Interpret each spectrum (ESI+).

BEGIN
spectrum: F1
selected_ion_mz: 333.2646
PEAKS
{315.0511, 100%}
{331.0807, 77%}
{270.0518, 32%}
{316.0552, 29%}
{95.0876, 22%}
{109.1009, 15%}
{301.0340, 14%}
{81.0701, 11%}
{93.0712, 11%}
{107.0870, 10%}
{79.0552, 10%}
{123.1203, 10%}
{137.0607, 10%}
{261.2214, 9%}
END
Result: Low-mass fragments fit 107.0870 C8H11+, 93.0712 C7H9+, 81.0701 C6H9+, 79.0552 C6H7+. Elutes at 282 s.

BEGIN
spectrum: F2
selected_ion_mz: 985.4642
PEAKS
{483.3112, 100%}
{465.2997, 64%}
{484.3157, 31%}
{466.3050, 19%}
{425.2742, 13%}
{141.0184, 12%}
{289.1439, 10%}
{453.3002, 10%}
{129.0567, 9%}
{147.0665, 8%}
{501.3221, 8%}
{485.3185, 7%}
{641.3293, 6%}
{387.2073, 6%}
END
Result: Ion C48H73O21+, likely [M+H]+ of C48H72O21; structure open. Elutes at 283 s.

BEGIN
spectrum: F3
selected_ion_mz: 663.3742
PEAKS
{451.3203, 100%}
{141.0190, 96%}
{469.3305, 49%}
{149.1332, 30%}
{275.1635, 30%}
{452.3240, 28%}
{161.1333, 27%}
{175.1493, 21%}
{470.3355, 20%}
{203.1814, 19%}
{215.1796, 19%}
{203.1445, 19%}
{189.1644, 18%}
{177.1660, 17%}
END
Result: Low-mass fragments fit 161.1333 C12H17+, 149.1332 C11H17+. Elutes at 289 s.

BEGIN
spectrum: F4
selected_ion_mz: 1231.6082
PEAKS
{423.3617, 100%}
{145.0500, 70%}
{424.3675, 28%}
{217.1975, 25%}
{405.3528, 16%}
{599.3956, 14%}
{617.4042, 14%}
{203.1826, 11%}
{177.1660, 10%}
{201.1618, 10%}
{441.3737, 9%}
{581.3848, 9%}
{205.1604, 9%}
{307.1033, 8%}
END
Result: Ion formula C60H95O26+; adduct and structure open. Elutes at 293 s.

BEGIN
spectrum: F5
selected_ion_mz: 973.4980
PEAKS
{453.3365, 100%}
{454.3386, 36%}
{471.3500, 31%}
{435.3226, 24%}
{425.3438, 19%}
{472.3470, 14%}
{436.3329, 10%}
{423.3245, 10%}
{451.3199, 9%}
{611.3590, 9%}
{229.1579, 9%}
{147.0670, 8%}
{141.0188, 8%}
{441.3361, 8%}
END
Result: Best ion formula, uncertain: C48H75O20+. What was isolated is the M+2 isotope of that ion. Elutes at 296 s.

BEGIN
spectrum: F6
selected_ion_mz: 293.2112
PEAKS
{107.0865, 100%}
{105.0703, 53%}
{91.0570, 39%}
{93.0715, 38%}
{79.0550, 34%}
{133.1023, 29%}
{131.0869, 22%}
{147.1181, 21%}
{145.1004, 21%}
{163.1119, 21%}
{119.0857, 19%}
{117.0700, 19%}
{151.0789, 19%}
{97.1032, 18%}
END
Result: Ion C18H29O3+, likely [M+H]+ of C18H28O3; structure open. (p = 0.74). Elutes at 303 s.
Peaks:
- 79.0550 C6H7+
- 93.0715 C7H9+
- 105.0703 C8H9+ (C10H20O3 lost)
- 107.0865 C8H11+ (C10H18O3 lost)
- 117.0700 C9H9+ (C9H20O3 lost)
- 119.0857 C9H11+ (C9H18O3 lost)
- 131.0869 C10H11+ (C8H18O3 lost)
- 133.1023 C10H13+ (C8H16O3 lost)
- 147.1181 C11H15+ (C7H14O3 lost)
- 163.1119 C11H15O+ (C7H14O2 lost)

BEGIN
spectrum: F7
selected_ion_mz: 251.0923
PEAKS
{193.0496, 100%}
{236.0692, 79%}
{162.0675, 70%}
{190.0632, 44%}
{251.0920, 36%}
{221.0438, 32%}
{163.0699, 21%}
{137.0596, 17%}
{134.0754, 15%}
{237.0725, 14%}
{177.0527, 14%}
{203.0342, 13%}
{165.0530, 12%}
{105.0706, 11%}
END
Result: Low-mass fragments fit 105.0706 C8H9+. Elutes at 316 s.

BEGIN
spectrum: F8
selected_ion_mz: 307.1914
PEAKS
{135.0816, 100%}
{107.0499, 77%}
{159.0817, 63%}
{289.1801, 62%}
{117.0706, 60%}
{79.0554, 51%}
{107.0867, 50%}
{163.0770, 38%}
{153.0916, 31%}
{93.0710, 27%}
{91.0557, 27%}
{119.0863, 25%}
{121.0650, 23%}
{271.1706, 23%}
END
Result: A weak lead: FA 18:5;O2, C18H26O4, [M+H]+. (p = 0.65). Elutes at 323 s.
Peaks:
- 79.0554 C6H7+
- 91.0557 C7H7+
- 93.0710 C7H9+
- 107.0499 C7H7O+
- 107.0867 C8H11+
- 117.0706 C9H9+ (C9H18O4 lost)
- 119.0863 C9H11+ (C9H16O4 lost)
- 121.0650 C8H9O+ (C10H18O3 lost)
- 135.0816 C9H11O+ (C9H16O3 lost)
- 153.0916 C9H13O2+ (C9H14O2 lost)
- 159.0817 C11H11O+ (C7H16O3 lost)
- 163.0770 C10H11O2+ (C8H16O2 lost)
- 271.1706 C18H23O2+ (2 H2O lost)
- 289.1801 C18H25O3+ (H2O lost)

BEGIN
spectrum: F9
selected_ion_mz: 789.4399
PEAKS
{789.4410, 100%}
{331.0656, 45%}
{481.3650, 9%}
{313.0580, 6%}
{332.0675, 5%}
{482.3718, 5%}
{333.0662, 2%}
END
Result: [M+Na]+ of C41H66O13; probably Soyasaponin IV, CC1(C)CC(O)C2(C)CCC3(C)C(=CCC4C5(C)CCC(OC6OC(C(=O)O)C(O)C(O)C6OC6OCC(O)C(O)C6O)C(C)(CO)C5CCC43C)C2C1 or a near isomer. (p = 0.78). Elutes at 326 s.
Chance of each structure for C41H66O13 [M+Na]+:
- Soyasaponin IV, CC1(C)CC(O)C2(C)CCC3(C)C(=CCC4C5(C)CCC(OC6OC(C(=O)O)C(O)C(O)C6OC6OCC(O)C(O)C6O)C(C)(CO)C5CCC43C)C2C1, p=23%
- not listed, p=77%
Peaks:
- 313.0580 C13H13O9+
- 331.0656 C11H16NaO10+
- 789.4410 C41H66NaO13+ (precursor)

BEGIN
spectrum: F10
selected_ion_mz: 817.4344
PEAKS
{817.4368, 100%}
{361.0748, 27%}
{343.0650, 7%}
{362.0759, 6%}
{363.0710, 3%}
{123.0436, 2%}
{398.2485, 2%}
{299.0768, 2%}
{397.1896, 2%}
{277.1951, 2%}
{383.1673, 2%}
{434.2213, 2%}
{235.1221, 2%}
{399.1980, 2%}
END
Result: Best ion formula, uncertain: C42H66NaO14+. (p = 0.76). Elutes at 338 s.
Chance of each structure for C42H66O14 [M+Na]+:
- CC1(C)CCC2(C(=O)OC3OC(C(=O)O)C(O)C(O)C3OC3OC(CO)C(O)C(O)C3O)CCC3(C)C(=CCC4C5(C)CCC(O)C(C)(C)C5CCC43C)C2C1, p=12%
- CC1(C)CC(=O)C2(C)CCC3(C)C(=CCC4C5(C)CCC(OC6OC(C(=O)O)C(O)C(O)C6OC6OC(CO)C(O)C(O)C6O)C(C)(CO)C5CCC43C)C2C1, p=11%
- CC1CCC2(C(=O)O)CCC3(C)C(=CCC4C5(C)CCC(OC6OC(C(=O)O)C(O)C(O)C6OC6OC(CO)C(O)C(O)C6O)C(C)(C)C5CCC43C)C2C1C, p=9%
- CC1(C(=O)O)CCC2(C)CCC3(C)C(=CCC4C5(C)CCC(OC6OC(CO)C(O)C(O)C6OC6OC(C(=O)O)C(O)C(O)C6O)C(C)(C)C5CCC43C)C2C1, p=4%
- not listed, p=64%
Peaks:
- 343.0650 C12H16NaO10+
- 363.0710 C15H16NaO9+
- 383.1673 C26H23O3+
- 397.1896 C20H29O8+
- 399.1980 C27H27O3+
- 817.4368 C42H66NaO14+ (precursor)

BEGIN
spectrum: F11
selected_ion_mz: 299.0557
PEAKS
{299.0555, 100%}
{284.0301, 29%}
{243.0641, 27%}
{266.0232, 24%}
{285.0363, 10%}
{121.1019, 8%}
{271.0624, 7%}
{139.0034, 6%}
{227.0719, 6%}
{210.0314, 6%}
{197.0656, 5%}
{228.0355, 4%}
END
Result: Precursor loses CO to 271.0624. Elutes at 340 s.

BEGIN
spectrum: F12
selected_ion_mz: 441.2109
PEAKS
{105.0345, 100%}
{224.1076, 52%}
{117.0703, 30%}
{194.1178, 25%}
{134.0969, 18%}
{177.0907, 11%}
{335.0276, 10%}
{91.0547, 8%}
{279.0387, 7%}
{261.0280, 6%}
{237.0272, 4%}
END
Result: Low-mass fragments fit 134.0969 C9H12N+, 117.0703 C9H9+, 91.0547 C7H7+. Elutes at 342 s.

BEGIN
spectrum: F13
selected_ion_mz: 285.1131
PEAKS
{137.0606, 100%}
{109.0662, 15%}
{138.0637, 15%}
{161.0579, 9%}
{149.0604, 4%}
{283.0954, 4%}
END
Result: Tentatively 3,9-Dimethoxypterocarpan, COc1ccc2c(c1)OC1c3ccc(OC)cc3OCC21 or a related isomer (C17H16O4, [M+H]+). Class: Isoflavonoids. (p = 0.66). Elutes at 361 s.
Peaks:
- 109.0662 C7H9O+ (C10H8O3 lost)
- 137.0606 C8H9O2+ (C9H8O2 lost)
- 149.0604 C9H9O2+ (C8H8O2 lost)

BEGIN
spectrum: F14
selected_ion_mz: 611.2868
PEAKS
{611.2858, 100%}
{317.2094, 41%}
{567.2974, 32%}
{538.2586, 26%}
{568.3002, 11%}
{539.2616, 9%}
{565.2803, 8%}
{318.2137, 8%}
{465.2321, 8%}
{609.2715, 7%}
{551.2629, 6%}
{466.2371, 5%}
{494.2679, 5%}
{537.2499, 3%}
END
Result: Precursor loses CO2 to 567.2974, C6H10O4 to 465.2321. Elutes at 403 s.

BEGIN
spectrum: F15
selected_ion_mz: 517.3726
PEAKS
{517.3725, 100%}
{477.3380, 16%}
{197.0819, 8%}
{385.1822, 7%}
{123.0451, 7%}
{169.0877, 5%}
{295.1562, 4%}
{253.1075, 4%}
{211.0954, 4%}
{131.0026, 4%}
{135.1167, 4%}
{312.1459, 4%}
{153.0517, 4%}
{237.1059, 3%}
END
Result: Low-mass fragments fit 169.0877 C9H13O3+, 123.0451 C7H7O2+. Elutes at 432 s.

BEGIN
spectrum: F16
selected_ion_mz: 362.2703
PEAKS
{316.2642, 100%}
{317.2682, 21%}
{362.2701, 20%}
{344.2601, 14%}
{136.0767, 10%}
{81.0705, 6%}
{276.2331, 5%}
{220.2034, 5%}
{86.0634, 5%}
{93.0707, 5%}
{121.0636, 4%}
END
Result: Best ion formula, uncertain: C22H36NO3+. (p = 0.64). Elutes at 433 s.
Peaks:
- 81.0705 C6H9+
- 93.0707 C7H9+
- 136.0767 C8H10NO+
- 276.2331 C18H30NO+ (C4H6O2 lost)
- 316.2642 C21H34NO+ (CH2O2 lost)
- 344.2601 C22H34NO2+ (H2O lost)
- 362.2701 C22H36NO3+ (precursor)

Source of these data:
Organism or sample type: Ceratotherium simum simum
Acquired on: maXis
Study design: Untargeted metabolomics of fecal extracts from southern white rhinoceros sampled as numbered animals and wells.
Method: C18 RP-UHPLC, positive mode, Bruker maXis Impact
Extract: methanol
Material: feces
Project: SD Zoo - TheWilds - Maxis
